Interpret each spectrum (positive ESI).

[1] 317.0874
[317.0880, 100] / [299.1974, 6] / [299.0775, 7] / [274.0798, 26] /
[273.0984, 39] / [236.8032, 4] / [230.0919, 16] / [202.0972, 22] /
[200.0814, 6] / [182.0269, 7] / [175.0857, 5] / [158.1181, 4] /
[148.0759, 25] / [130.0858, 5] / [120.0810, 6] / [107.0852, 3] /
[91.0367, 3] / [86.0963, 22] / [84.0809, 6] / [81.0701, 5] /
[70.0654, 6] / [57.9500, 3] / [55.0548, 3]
Best ion formula, uncertain: C14H13N4O5+. It comes off at 2.9 min.

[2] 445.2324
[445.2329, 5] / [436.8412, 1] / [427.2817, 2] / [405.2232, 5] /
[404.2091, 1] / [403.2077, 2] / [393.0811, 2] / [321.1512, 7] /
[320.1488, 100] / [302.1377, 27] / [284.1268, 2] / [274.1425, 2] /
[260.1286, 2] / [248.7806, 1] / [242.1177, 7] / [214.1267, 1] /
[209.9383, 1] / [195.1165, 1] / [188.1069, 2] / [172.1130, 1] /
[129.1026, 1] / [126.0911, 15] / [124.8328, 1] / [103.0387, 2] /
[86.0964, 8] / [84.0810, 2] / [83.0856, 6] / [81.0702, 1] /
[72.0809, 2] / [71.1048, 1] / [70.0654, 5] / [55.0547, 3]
Best ion formula, uncertain: C20H39NaO7P+. The call may need more than this one scan. Some main peaks are unassigned, so the spectrum may be mixed. It comes off at 3.0 min.

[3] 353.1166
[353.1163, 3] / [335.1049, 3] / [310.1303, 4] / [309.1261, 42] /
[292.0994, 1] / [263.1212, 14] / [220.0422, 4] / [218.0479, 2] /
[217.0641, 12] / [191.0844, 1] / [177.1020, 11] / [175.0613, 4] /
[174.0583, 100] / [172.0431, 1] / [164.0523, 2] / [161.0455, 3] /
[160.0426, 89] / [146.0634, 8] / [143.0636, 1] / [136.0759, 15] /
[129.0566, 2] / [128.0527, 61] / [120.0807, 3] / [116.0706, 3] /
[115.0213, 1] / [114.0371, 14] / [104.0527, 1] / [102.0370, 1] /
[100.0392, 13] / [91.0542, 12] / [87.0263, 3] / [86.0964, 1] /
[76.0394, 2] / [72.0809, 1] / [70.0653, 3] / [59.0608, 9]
[M+H]+ of C16H20N2O5S; best candidate, uncertain: Benzylpenicilloic acid, CC1(C)SC(C(NC(=O)Cc2ccccc2)C(=O)O)NC1C(=O)O. Likely class: Carboxylic acids and derivatives. It comes off at 3.0 min.
Possible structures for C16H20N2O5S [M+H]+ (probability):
- Benzylpenicilloic acid, CC1(C)SC(C(NC(=O)Cc2ccccc2)C(=O)O)NC1C(=O)O, p=70%
- CC1(C)C(C(=O)O)N2C(=O)C(NC(=O)Cc3ccccc3)C2[SH]1O, p=7%
- something else, p=23%

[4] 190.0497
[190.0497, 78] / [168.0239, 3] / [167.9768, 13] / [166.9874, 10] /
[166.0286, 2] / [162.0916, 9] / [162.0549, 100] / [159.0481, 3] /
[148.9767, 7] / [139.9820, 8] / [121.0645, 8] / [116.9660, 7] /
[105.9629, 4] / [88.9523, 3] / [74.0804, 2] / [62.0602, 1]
[M+H]+ of C10H7NO3; probably Kynurenic acid, O=C(O)c1cc(=O)c2ccccc2[nH]1 or a near isomer. Likely class: Quinolines and derivatives. It comes off at 3.0 min.
Possible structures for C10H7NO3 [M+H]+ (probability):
- Kynurenic acid, O=C(O)c1cc(=O)c2ccccc2[nH]1, p=38%
- something else, p=62%

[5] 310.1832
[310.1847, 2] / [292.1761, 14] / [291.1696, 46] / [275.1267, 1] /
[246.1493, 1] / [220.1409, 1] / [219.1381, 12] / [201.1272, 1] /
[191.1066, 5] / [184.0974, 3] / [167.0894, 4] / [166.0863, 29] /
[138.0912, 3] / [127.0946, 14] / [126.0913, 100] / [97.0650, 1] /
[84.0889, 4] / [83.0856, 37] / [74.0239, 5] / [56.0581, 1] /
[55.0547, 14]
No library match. Formula: undetermined. By mass alone: 126.0913 C7H12NO+, 83.0856 C6H11+, 55.0547 C4H7+. It comes off at 3.1 min.

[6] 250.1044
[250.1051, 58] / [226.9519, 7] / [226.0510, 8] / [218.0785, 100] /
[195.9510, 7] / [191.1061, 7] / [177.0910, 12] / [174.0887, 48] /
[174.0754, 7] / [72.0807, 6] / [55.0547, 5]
Best ion formula, uncertain: C11H17NNaO4+. It comes off at 3.1 min.

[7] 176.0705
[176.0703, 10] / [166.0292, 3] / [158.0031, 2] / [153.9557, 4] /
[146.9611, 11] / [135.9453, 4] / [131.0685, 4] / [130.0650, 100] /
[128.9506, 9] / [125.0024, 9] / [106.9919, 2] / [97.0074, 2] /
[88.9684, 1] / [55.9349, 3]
Likely Indole-3-acetic acid, O=C(O)Cc1c[nH]c2ccccc12 (C10H9NO2, [M+H]+). Likely class: Indoles and derivatives. It comes off at 3.1 min.
Possible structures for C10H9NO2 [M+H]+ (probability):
- Indole-3-acetic acid, O=C(O)Cc1c[nH]c2ccccc12, p=80%
- something else, p=20%

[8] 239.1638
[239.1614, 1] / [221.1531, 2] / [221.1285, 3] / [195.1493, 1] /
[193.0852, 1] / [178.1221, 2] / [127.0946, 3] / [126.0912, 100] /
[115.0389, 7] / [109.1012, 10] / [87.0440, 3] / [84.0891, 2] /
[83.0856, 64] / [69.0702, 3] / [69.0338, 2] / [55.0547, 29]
Fragment formulas: 115.0389 C5H7O3+, 109.1012 C8H13+, 83.0856 C6H11+, 55.0547 C4H7+. C14H23O3+; most likely C14H22O3 as [M+H]+. No structure assigned. It comes off at 3.2 min.
Possible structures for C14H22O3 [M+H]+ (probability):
- cyclohexanecarbonyl cyclohexanecarboxylate, O=C(OC(=O)C1CCCCC1)C1CCCCC1, p=11%
- something else, p=89%

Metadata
Organism: Rattus norvegicus
Acquired on: maXis
Preparation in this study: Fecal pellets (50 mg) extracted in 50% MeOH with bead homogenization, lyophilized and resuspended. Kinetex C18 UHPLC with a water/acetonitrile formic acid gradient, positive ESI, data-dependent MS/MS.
Material: feces
Method: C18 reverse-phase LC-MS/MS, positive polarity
Data set: MJ2.1 Metaboloties - C18-LC-MS/MS - Positive polarity
Tags: MJ2.1 metabolites
